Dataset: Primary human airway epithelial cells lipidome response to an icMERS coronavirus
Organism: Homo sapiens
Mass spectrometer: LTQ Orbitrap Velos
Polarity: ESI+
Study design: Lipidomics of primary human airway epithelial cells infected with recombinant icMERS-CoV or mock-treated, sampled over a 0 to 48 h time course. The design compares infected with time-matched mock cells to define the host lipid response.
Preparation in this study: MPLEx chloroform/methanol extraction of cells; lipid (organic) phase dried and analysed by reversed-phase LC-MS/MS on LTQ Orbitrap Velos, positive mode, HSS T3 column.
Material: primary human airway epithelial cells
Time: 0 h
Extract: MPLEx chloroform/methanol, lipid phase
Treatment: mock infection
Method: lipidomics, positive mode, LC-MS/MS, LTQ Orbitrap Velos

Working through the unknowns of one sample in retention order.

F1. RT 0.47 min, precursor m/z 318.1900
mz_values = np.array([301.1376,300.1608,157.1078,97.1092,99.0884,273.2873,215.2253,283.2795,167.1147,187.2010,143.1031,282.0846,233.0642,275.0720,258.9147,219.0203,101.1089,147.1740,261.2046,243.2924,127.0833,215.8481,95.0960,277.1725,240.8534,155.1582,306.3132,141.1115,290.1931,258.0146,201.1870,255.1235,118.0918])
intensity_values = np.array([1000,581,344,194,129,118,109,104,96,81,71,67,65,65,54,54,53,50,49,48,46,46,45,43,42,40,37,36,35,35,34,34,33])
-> Ion formula probably C15H28NO6+. A better scan would help confirm this. Some main peaks are unassigned, so the spectrum may be mixed.

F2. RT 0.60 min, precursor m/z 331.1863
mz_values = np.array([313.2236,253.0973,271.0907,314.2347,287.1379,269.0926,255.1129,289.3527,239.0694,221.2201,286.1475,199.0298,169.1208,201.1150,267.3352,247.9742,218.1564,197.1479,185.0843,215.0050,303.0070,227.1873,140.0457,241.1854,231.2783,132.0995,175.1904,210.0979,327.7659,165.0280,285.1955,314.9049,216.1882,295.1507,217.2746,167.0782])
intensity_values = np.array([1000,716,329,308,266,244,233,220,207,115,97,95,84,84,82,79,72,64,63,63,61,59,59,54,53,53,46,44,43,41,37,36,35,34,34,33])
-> The ion is C15H27N2O6+. Another ion of the same compound would help confirm this. Some main peaks are unassigned, so the spectrum may be mixed.

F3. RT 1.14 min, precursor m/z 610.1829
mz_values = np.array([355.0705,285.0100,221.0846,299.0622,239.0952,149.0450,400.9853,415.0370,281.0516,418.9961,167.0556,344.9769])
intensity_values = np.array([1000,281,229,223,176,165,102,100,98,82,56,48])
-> Likely siloxane background ion.
